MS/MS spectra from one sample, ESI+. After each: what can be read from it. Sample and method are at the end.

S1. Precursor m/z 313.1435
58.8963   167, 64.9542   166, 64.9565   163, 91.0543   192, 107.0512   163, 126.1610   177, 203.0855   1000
Tentative composition C19H21O4+. Estimated probability 0.86. RT = 66 s Collision energy 21.
Peaks:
  91.0543 C7H7+
  203.0855 C16H11+ (loss of C3H10O4)
Possible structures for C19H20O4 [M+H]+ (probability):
  1-(4-hydroxy-3,5-dimethoxyphenyl)-5-phenylpent-1-en-3-one, COc1cc(C=CC(=O)CCc2ccccc2)cc(OC)c1O (12%)
  something else (88%)

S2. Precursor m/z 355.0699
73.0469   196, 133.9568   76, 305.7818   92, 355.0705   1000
Reads as siloxane background ion. This scan alone may not settle the call. Estimated probability 0.93. RT = 68 s Collision energy 21.

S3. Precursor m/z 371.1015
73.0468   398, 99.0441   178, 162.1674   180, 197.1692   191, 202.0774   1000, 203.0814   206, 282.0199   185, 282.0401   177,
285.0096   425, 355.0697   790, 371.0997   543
Reads as siloxane background ion. This scan alone may not settle the call. Estimated probability 0.93. RT = 70 s Collision energy 21.

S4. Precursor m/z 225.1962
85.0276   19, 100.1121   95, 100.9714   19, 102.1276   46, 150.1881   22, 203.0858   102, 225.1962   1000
Tentative composition C13H25N2O+. RT = 65 s Collision energy 21.

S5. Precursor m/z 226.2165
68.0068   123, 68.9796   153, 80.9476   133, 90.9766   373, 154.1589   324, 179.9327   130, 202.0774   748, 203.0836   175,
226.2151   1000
Tentative composition C14H28NO+. This scan alone may not settle the call. The spectrum may be mixed. RT = 70 s Collision energy 21.

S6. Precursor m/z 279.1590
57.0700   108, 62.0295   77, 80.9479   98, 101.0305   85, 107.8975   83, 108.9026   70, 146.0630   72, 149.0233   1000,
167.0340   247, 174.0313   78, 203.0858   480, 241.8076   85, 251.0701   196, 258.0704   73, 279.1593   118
Ion formula C16H23O4+; adduct and structure open. Likely class: Benzene and substituted derivatives. This scan alone may not settle the call. Estimated probability 0.97. RT = 72 s Collision energy 21.
Peaks:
  57.0700 C4H9+
  149.0233 C8H5O3+ (loss of C8H18O)
  167.0340 C8H7O4+ (loss of C8H16)
  279.1593 C16H23O4+ precursor
Possible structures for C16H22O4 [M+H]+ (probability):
  O=C1CCC2(CC1)OOC1(O2)C2CC3CC(C2)CC1C3 (12%)
  Octyl hydrogen phthalate, CCCCCCCCOC(=O)c1ccccc1C(=O)O (6%)
  Diisobutyl phthalate, CC(C)COC(=O)c1ccccc1C(=O)OCC(C)C (4%)
  something else (78%)

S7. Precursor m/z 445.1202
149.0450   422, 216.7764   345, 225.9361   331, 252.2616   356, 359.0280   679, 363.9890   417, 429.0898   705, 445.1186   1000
Reads as siloxane background ion. This scan alone may not settle the call. Estimated probability 0.93. RT = 73 s Collision energy 21.

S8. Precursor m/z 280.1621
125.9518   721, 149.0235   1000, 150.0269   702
Ion formula C16H23O4+; adduct and structure open. The selected precursor is its M+1 isotope peak. RT = 73 s Collision energy 21.

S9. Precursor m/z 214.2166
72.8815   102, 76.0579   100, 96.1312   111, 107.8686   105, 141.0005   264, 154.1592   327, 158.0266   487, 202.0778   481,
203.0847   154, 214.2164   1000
Tentative composition C13H28NO+. The spectrum may be mixed. RT = 69 s Collision energy 21.

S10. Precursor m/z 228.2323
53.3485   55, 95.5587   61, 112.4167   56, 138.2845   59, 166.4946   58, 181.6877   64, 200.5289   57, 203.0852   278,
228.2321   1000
Tentative composition C14H30NO+. This scan alone may not settle the call. RT = 66 s Collision energy 21.

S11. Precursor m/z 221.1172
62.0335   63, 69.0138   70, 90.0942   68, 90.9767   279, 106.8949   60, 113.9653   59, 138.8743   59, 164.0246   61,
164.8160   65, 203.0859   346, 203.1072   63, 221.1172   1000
Tentative composition C13H17O3+. Possibly formed in the source. RT = 67 s Collision energy 21.

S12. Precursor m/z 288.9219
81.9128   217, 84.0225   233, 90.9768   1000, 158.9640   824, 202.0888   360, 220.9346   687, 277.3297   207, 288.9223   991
Reads as inorganic or metal-containing ion. This scan alone may not settle the call. Estimated probability 0.78. RT = 67 s Collision energy 21.

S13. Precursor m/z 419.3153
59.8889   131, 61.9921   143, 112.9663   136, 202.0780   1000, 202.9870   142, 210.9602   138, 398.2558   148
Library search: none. Tentative formulas, best first: C26H43O4+ (score 0.14, explains 31%). RT = 71 s Collision energy 21.

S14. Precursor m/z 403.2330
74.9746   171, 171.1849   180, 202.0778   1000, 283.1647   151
Tentative composition C20H35O8+. This scan alone may not settle the call. Estimated probability 0.75. RT = 70 s Collision energy 21.
Peaks:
  202.0778 C16H10+•

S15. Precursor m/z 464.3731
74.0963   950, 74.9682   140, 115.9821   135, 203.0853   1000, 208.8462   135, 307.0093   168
Tentative composition C28H50NO4+. RT = 73 s Collision energy 21.

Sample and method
Organism: Homo sapiens; human cytomegalovirus
MS platform: Thermo Orbitrap Exploris 240
Method: positive mode, reversed phase C18
Strain: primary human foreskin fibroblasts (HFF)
Time: 72 hours post infection
Treatment: HCMV infection with vehicle (water)
Material: cultured primary fibroblast cells
Sample: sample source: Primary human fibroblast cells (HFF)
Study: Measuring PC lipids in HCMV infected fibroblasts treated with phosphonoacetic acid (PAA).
